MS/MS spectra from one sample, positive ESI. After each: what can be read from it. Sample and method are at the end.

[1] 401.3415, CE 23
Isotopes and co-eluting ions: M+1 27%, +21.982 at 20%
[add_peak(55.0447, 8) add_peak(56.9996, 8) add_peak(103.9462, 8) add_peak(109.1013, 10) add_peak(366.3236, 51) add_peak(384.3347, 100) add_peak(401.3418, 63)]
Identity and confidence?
Tentative composition C27H45O2+. Much of the strong signal is not assigned to this ion. tR 5.8 min.

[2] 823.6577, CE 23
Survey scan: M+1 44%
[add_peak(119.9427, 2) add_peak(150.1940, 2) add_peak(184.0736, 10) add_peak(185.8684, 3) add_peak(202.9404, 2) add_peak(214.8518, 2) add_peak(273.9584, 2) add_peak(312.1614, 2) add_peak(423.3230, 100)[C27H44NaO2+] add_peak(783.4628, 2)]
What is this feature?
Composition C54H88NaO4+; not identified further. A better scan would help confirm this. tR 5.8 min.

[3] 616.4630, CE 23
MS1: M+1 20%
[add_peak(89.0597, 69)[C4H9O2+] add_peak(117.0911, 100)[C6H13O2+] add_peak(133.0856, 64)[C6H13O3+] add_peak(175.1329, 60)[C9H19O3+] add_peak(192.0116, 28) add_peak(233.1750, 35)[C12H25O4+] add_peak(256.8264, 33) add_peak(297.1853, 32)[C20H25O2+] add_peak(563.4319, 31) add_peak(599.4352, 46)[C30H63O11+ (loss of NH3)]]
Annotation?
Tentatively PPG (10), CC(O)COC(C)COC(C)COC(C)COC(C)COC(C)COC(C)COC(C)COC(C)COC(C)CO (C30H62O11, [M+NH4]+). Class: Organooxygen compounds. tR 5.8 min.
Candidates for C30H62O11 [M+NH4]+, with the chance of each: PPG (10), CC(O)COC(C)COC(C)COC(C)COC(C)COC(C)COC(C)COC(C)COC(C)COC(C)CO 53%; none of these 47%

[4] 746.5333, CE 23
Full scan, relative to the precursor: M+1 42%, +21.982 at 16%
[add_peak(80.9477, 2) add_peak(143.8660, 2) add_peak(184.0733, 100)[C5H15NO4P+] add_peak(185.0772, 3) add_peak(202.0659, 4) add_peak(363.8234, 2) add_peak(367.9961, 3) add_peak(409.1267, 2) add_peak(410.0849, 2) add_peak(507.7593, 2) add_peak(559.6759, 2) add_peak(598.9244, 2) add_peak(728.5195, 7) add_peak(746.5338, 43)[precursor]]
What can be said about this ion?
Ion C40H77NO9P+, likely [M+H]+ of C40H76NO9P; structure open. Class: Glycerophospholipids. tR 5.8 min.

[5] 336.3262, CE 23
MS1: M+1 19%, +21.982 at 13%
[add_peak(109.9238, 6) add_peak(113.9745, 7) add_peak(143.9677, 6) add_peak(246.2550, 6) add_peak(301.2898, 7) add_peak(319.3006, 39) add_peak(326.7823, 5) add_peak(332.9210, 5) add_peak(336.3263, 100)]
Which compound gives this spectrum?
Tentative composition C22H42NO+. tR 5.8 min.

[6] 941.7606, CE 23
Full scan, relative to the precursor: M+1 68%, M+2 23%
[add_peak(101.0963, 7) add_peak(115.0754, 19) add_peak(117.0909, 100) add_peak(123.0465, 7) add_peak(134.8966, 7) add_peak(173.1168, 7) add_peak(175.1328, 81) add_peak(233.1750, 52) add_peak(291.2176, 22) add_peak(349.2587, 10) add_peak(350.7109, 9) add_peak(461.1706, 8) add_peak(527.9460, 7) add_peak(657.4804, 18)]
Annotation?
No formula scored well. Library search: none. tR 5.8 min.

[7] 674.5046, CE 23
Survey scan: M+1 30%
[add_peak(115.0752, 14)[C6H11O2+] add_peak(117.0908, 100)[C6H13O2+] add_peak(139.0970, 10) add_peak(157.1226, 16)[C9H17O2+] add_peak(175.1329, 54)[C9H19O3+] add_peak(184.0731, 18)[C9H12O4+•] add_peak(233.1751, 26)[C12H25O4+] add_peak(657.4808, 13) add_peak(671.8405, 10)]
Annotation?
Tentatively PPG (11), CC(O)COC(C)COC(C)COC(C)COC(C)COC(C)COC(C)COC(C)COC(C)COC(C)COC(C)CO (C33H68O12, [M+NH4]+). Class: Organooxygen compounds. tR 5.8 min.
Candidates for C33H68O12 [M+NH4]+, with the chance of each: PPG (11), CC(O)COC(C)COC(C)COC(C)COC(C)COC(C)COC(C)COC(C)COC(C)COC(C)COC(C)CO 68%; none of these 32%

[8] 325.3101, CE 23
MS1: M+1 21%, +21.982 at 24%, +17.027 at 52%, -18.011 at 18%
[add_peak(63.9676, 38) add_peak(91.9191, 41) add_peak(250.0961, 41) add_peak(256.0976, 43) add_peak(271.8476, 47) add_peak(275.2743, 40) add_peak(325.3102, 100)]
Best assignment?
Tentative composition C21H41O2+. This ion alone may not settle the call. tR 5.8 min.

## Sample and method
Organism: Homo sapiens
MS platform: Thermo Orbitrap Exploris 240
Material: cultured fibroblast cells
Time: 24 hours post infection
Treatment: mock infection
Strain: HFF-hTERT fibroblasts
This injection: sample source: Primary human fibroblast cells (HFF); chromatography: Reversed phase; Phenomenex Kinetex C18 (100 x 2.1mm,2.6um)
Dataset: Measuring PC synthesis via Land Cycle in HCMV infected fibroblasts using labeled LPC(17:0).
